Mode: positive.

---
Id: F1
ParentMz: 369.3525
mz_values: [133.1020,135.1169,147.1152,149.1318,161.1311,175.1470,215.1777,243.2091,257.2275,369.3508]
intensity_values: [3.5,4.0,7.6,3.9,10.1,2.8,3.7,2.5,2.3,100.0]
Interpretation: Ion formula C27H45+; adduct and structure open. Likely class: Steroids and steroid derivatives. Confidence 1.00. RT 12.7 min.
Peaks:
m/z 133.1020 C10H13+
m/z 135.1169 C10H15+
m/z 149.1318 C11H17+
m/z 175.1470 C13H19+ (C14H26 lost)
m/z 243.2091 C18H27+ (C9H18 lost)
m/z 257.2275 C19H29+ (C8H16 lost)
m/z 369.3508 C27H45+ precursor

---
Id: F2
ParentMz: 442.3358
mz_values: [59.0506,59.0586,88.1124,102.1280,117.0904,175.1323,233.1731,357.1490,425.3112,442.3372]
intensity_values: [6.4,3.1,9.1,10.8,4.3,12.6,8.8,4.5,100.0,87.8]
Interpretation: [M+NH4]+ of C21H44O8; probably PPG (7), CC(O)COC(C)COC(C)COC(C)COC(C)COC(C)COC(C)CO or a near isomer. Likely class: Organooxygen compounds. Confidence 0.76. RT 17.6 min.
Peaks:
m/z 117.0904 C6H13O2+
m/z 175.1323 C9H19O3+
m/z 233.1731 C12H25O4+
m/z 425.3112 C21H45O8+ (NH3 lost)
m/z 442.3372 C21H48NO8+ precursor
Structure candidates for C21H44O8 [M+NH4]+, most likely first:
PPG (7), CC(O)COC(C)COC(C)COC(C)COC(C)COC(C)COC(C)CO 20%
CC(O)COCC(C)OCC(C)OCC(C)OCC(C)OCC(C)OCC(C)O 7%
OCCCOCCCOCCCOCCCOCCCOCCCOCCCO 6%
something else 67%

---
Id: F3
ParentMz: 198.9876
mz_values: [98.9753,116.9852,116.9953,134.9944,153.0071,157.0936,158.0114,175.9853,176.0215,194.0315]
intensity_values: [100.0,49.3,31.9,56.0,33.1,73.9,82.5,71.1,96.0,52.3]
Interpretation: No confident formula. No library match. RT 18.2 min.

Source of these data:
Source: Mus musculus
Study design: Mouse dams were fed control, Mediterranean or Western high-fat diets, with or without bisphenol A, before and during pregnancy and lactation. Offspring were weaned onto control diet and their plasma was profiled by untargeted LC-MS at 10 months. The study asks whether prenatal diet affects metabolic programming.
Sample metadata: time: 10 months; treatment: maternal Western diet plus BPA; material: plasma
Title: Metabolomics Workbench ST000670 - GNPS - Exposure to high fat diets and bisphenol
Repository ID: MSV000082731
